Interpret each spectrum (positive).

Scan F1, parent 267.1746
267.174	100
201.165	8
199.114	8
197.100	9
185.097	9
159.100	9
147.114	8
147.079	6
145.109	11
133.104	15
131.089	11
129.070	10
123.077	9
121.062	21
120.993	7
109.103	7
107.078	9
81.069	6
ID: Ion formula probably C19H23O+. Retention 4.4 min.

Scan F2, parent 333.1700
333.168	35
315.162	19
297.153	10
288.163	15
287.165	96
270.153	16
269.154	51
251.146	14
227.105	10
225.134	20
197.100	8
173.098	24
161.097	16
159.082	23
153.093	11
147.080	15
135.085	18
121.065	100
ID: C19H25O5+; most likely C19H24O5 as [M+H]+. No structure assigned. A better scan would help confirm this. Retention 3.7 min.
Assigned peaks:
- 121.065: C8H9O+
- 147.080: C10H11O+ (loss of C9H14O4)
- 227.105: C15H15O2+ (loss of C4H10O3)
- 269.154: C18H21O2+ (loss of CH2O2 + H2O)
- 287.165: C18H23O3+ (loss of CH2O2)
- 333.168: C19H25O5+ (precursor)

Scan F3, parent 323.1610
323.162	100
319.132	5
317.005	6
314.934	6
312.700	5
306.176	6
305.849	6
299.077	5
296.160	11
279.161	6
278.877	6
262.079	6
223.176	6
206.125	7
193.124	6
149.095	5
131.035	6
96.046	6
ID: Ion formula probably C19H24NaO3+. This ion alone may not settle the call. Retention 3.6 min.

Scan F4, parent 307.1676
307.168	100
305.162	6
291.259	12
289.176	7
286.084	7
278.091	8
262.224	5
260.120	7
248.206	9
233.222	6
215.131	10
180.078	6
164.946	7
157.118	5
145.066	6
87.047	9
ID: Ion formula C19H24NaO2+; adduct and structure open. This ion alone may not settle the call. Retention 4.4 min.

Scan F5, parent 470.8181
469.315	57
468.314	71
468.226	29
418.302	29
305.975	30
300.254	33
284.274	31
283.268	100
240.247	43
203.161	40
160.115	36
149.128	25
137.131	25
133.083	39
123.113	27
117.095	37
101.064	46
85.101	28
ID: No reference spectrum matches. No confident formula. Small ions: 149.128 C6H17N2O2+, 85.101 C6H13+. Retention 7.4 min.

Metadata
Species: Homo sapiens
Mass spectrometer: maXis
Preparation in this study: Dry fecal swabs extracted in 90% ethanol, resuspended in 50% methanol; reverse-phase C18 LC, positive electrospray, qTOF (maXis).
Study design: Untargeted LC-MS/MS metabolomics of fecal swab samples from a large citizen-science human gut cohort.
Material: feces
Extract: 90% ethanol, resuspended in 50% methanol
Clinical group: healthy
Title: AmericanGut3K dataset
